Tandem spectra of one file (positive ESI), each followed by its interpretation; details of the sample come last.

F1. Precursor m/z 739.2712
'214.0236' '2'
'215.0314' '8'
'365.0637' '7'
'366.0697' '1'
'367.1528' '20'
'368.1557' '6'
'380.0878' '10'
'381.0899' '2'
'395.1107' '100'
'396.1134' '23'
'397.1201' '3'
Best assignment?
Formula candidates: C40H44NaO12+ 0.23. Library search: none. RT 6.1 min.

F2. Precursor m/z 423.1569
'79.0550' '4' "C6H7+"
'91.0558' '11'
'93.0709' '53' "C7H9+"
'94.0747' '5'
'98.9843' '34' "H4O4P+"
'105.0711' '4' "C8H9+"
'107.0859' '74' "C8H11+"
'108.0887' '10'
'119.0850' '5' "C9H11+"
'120.0915' '4'
'127.0158' '22' "C2H8O4P+"
'135.1169' '100' "C10H15+"
'136.1199' '10'
'153.0318' '18' "C4H10O4P+"
'163.0388' '10' "C9H7O3+"
'175.0393' '38' "C10H7O3+"
'176.0441' '5'
'181.0620' '43' "C6H14O4P+"
Which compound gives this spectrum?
Tentative composition C21H28O7P+. Confidence 0.54. RT 6.1 min.

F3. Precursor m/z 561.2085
'212.0489' '1'
'283.0942' '43' "C15H16NaO4+"
'284.0988' '7'
'301.1052' '73' "C15H18NaO5+"
'302.1081' '9'
'303.1122' '1'
'561.2095' '100' "precursor"
What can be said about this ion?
Ion C30H34NaO9+, likely [M+Na]+ of C30H34O9; structure open. Confidence 0.83. RT 6.2 min.
Candidates for C30H34O9 [M+Na]+, with the chance of each: COc1ccc2c(c1CC(O)C(C)(C)O)OC1(C=C2)OC(Cc2c(OC)ccc3ccc(=O)oc23)C(C)(C)O1 22%; COc1ccc2ccc(=O)oc2c1CC(OC(Cc1c(OC)ccc2ccc(=O)oc12)C(C)(C)O)C(C)(C)O (in silico) 7%; C=C(C(=O)OC1CC(=O)C(C2OC(=O)C(=C)C2CCC(C)=O)=C1C)C(C=C1C(=O)C=CC1(C)O)CCC(C)=O 6%; other 65%

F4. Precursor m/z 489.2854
'159.1175' '17' "C12H15+"
'173.1320' '16' "C13H17+"
'199.1476' '13' "C15H19+"
'211.1484' '18' "C16H19+"
'281.2256' '100' "C21H29+"
'282.2321' '21'
'291.2058' '14'
'309.2218' '76' "C22H29O+"
'310.2279' '18'
'319.2053' '11'
'327.2310' '26' "C22H31O2+"
'337.2170' '67' "C23H29O2+"
'338.2257' '18' "C23H30O2+•"
'355.2261' '47' "C23H31O3+"
'415.2830' '28'
'416.2884' '18'
'443.2771' '32'
'444.2838' '13'
Annotation?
Tentative composition C28H41O7+. Confidence 0.59. RT 6.2 min.

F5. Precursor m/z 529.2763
'129.0524' '37' "C4H10NaO3+"
'130.0554' '2'
'227.0524' '13' "C8H12NaO6+"
'228.0583' '1'
'423.2160' '3'
'485.2849' '2'
'486.2946' '1'
'529.2773' '100' "precursor"
Identity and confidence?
Ion C28H42NaO8+, likely [M+Na]+ of C28H42O8; structure open. Confidence 0.70. RT 6.3 min.

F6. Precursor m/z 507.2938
'147.1151' '9'
'173.1333' '11' "C13H17+"
'187.1114' '15' "C13H15O+"
'255.2098' '12'
'273.1465' '8'
'281.2273' '47' "C21H29+"
'282.2313' '14'
'291.2083' '12'
'309.2214' '46' "C22H29O+"
'310.2266' '13'
'327.2315' '100' "C22H31O2+"
'328.2365' '20'
'337.2163' '47'
'338.2191' '14'
'355.2273' '96' "C23H31O3+"
'356.2306' '29'
'415.2859' '19' "C26H39O4+ loss of C2H4O4"
'443.2782' '19' "C27H39O5+ loss of CH2O2 + H2O"
Best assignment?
Tentative composition C28H43O8+. Another ion of the same compound would help confirm this. Confidence 0.65. RT 6.3 min.

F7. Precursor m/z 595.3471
'187.1114' '7' "C13H15O+"
'253.1928' '7'
'281.2259' '52' "C21H29+"
'282.2300' '9'
'309.2216' '57' "C22H29O+"
'310.2252' '18'
'327.2320' '33' "C22H31O2+"
'328.2375' '8'
'337.2170' '55'
'338.2200' '15'
'355.2264' '75' "C23H31O3+"
'356.2307' '20'
'361.2015' '11' "C21H29O5+"
'415.2853' '65' "C26H39O4+"
'416.2881' '20'
'443.2791' '100' "C27H39O5+"
'444.2827' '29'
'445.2844' '7'
What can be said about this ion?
Ion C32H51O10+, likely [M+H]+ of C32H50O10; structure open. Another ion of the same compound would help confirm this. Confidence 0.76. RT 6.3 min.

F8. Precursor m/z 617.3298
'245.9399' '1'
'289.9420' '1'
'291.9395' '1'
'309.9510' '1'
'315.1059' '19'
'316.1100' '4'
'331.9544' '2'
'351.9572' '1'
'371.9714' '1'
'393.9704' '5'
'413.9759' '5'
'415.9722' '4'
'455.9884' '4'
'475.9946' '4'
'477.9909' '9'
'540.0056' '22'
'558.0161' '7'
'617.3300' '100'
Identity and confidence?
Ion C32H50NaO10+, likely [M+Na]+ of C32H50O10; structure open. RT 6.3 min.

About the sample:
Source given for the study: food metagenome
Instrument: maXis
Study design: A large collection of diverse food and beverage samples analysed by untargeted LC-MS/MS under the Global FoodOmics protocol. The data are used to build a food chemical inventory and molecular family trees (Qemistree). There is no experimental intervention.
Run details: method: dilution 1x; material: conventional grapefruit; peel only (Trader Joes)
Dataset: GFOP - subsets - Qemistree
